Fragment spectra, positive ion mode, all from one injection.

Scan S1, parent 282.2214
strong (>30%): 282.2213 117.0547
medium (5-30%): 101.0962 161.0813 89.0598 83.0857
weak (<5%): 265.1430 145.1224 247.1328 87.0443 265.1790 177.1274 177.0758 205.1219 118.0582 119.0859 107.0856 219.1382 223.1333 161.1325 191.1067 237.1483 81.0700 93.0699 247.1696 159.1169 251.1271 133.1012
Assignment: Small ions: 161.1325 C12H17+, 119.0859 C9H11+, 107.0856 C8H11+, 83.0857 C6H11+. Retention 7.6 min.

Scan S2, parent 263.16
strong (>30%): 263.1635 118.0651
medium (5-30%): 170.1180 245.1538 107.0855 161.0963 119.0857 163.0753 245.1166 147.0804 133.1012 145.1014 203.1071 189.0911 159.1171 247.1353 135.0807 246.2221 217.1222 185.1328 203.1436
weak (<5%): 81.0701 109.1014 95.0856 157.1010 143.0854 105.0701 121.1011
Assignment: Small ions: 159.1171 C12H15+, 145.1014 C11H13+, 133.1012 C10H13+, 121.1011 C9H13+, 119.0857 C9H11+, 118.0651 C8H8N+, 109.1014 C8H13+, 107.0855 C8H11+, 105.0701 C8H9+, 95.0856 C7H11+, 81.0701 C6H9+. Retention 7.6 min.

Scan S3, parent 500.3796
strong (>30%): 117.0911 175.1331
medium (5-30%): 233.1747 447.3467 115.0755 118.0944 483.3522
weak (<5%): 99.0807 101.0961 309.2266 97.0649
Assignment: No annotation. Retention 7.6 min.

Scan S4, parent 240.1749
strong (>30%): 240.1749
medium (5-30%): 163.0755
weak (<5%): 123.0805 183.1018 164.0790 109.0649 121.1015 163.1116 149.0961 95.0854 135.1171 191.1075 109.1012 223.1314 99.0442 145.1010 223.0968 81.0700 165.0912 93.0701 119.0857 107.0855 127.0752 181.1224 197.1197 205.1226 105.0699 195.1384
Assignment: Small ions: 135.1171 C10H15+, 121.1015 C9H13+, 119.0857 C9H11+, 109.1012 C8H13+, 107.0855 C8H11+, 93.0701 C7H9+, 81.0700 C6H9+. Retention 7.6 min.

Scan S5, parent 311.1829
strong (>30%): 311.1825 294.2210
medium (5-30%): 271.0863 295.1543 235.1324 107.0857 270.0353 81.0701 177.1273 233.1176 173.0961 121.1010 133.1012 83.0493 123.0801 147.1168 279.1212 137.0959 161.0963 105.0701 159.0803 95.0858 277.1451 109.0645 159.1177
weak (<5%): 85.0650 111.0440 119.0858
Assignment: Small ions: 159.1177 C12H15+, 147.1168 C11H15+, 133.1012 C10H13+, 119.0858 C9H11+, 107.0857 C8H11+, 105.0701 C8H9+, 95.0858 C7H11+, 81.0701 C6H9+. Retention 7.6 min.

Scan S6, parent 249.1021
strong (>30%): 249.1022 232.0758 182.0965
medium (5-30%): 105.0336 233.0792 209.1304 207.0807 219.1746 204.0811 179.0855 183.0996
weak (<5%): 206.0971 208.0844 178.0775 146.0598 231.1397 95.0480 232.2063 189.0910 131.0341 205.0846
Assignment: Unknown. Retention 7.7 min.

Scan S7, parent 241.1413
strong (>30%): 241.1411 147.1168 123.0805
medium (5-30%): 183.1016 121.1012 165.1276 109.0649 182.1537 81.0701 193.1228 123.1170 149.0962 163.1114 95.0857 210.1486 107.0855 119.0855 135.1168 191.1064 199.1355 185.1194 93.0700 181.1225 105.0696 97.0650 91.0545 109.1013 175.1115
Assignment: Small ions: 147.1168 C11H15+, 135.1168 C10H15+, 121.1012 C9H13+, 119.0855 C9H11+, 109.1013 C8H13+, 107.0855 C8H11+. Retention 7.7 min.

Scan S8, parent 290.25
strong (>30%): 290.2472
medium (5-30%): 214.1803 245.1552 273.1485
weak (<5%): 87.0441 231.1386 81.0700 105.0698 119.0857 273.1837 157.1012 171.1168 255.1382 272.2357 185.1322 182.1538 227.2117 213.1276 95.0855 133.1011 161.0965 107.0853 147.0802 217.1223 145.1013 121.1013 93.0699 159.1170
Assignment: Small ions: 159.1170 C12H15+, 145.1013 C11H13+, 133.1011 C10H13+, 121.1013 C9H13+, 119.0857 C9H11+, 105.0698 C8H9+, 95.0855 C7H11+, 93.0699 C7H9+, 87.0441 C4H7O2+, 81.0700 C6H9+. Retention 7.7 min.

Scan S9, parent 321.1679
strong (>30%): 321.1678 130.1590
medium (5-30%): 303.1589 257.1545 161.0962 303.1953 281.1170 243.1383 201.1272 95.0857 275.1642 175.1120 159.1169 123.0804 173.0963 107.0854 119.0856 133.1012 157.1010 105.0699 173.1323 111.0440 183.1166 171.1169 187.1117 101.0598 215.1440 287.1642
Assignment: Small ions: 159.1169 C12H15+, 133.1012 C10H13+, 130.1590 C8H20N+, 119.0856 C9H11+, 105.0699 C8H9+, 95.0857 C7H11+. Retention 7.7 min.

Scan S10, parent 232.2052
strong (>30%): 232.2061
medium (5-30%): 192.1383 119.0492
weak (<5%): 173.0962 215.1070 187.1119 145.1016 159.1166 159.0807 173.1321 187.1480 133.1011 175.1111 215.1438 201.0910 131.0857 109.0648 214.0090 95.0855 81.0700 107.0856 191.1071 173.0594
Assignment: Small ions: 145.1016 C11H13+, 133.1011 C10H13+. Retention 7.7 min.

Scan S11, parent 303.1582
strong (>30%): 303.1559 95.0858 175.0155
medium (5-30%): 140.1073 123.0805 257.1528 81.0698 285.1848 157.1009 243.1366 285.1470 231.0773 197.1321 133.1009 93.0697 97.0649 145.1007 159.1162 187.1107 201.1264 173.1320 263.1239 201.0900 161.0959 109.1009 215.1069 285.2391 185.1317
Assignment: Small ions: 95.0858 C7H11+, 81.0698 C6H9+. Retention 7.7 min.

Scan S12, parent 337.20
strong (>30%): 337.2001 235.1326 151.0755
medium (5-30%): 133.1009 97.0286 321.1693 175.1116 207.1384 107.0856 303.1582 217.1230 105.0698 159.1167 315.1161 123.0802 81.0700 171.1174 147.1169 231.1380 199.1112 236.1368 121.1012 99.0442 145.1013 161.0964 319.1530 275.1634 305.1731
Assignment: Small ions: 171.1174 C13H15+, 147.1169 C11H15+, 145.1013 C11H13+, 121.1012 C9H13+, 107.0856 C8H11+, 105.0698 C8H9+, 81.0700 C6H9+. Retention 7.8 min.

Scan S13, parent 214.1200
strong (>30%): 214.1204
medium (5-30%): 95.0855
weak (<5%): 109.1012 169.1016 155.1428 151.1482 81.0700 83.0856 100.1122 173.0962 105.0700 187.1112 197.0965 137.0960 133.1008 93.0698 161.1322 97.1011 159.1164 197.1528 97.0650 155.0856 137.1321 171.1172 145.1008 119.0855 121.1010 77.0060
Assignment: Small ions: 119.0855 C9H11+, 109.1012 C8H13+, 105.0700 C8H9+, 100.1122 C6H14N+, 97.1011 C7H13+, 95.0855 C7H11+, 93.0698 C7H9+, 83.0856 C6H11+, 81.0700 C6H9+. Retention 7.8 min.

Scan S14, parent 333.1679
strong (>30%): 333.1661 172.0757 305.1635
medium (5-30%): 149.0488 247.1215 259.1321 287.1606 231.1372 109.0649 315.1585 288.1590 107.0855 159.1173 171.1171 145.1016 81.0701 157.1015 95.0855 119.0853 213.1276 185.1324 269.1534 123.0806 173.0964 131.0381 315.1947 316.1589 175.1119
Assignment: Small ions: 171.1171 C13H15+, 159.1173 C12H15+, 157.1015 C12H13+, 145.1016 C11H13+, 107.0855 C8H11+, 95.0855 C7H11+, 81.0701 C6H9+. Retention 7.8 min.

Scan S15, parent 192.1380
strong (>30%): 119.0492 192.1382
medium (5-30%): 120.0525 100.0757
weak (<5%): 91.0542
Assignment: Unassigned. Retention 7.9 min.

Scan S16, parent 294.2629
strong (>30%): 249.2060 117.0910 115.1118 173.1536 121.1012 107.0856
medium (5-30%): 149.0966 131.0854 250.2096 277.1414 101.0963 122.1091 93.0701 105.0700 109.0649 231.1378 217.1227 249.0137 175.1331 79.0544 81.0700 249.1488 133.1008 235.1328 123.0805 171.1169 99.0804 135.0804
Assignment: Small ions: 93.0701 C7H9+, 81.0700 C6H9+, 79.0544 C6H7+. Retention 7.9 min.

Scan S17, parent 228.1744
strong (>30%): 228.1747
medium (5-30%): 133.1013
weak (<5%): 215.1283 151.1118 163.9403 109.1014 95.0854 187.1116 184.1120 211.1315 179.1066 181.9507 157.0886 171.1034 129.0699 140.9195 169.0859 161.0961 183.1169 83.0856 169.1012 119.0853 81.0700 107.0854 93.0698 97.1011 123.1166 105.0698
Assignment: Small ions: 133.1013 C10H13+, 129.0699 C10H9+, 109.1014 C8H13+, 105.0698 C8H9+, 97.1011 C7H13+, 95.0854 C7H11+, 83.0856 C6H11+, 81.0700 C6H9+. Retention 7.9 min.

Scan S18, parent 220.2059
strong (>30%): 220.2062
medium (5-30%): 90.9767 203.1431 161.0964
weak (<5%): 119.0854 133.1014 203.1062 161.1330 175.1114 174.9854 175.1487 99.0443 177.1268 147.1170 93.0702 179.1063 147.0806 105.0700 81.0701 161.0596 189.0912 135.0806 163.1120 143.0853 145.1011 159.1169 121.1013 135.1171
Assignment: Small ions: 161.1330 C12H17+, 147.1170 C11H15+, 135.1171 C10H15+, 133.1014 C10H13+, 121.1013 C9H13+, 105.0700 C8H9+, 93.0702 C7H9+, 81.0701 C6H9+. Retention 7.9 min.

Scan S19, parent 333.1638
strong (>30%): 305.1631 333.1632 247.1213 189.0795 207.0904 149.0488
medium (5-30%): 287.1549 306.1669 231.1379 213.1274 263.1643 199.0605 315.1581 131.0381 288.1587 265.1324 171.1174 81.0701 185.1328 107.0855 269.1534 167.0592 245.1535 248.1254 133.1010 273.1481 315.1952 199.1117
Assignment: Reads as metal adduct ion. Retention 7.9 min.

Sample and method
Source given for the study: environmental samples
Instrument: Q Exactive
Preparation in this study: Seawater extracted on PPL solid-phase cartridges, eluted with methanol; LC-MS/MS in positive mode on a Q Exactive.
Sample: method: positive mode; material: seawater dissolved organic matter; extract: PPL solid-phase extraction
Study: Marine DOM Hawaii K-Bay Survey
Accession: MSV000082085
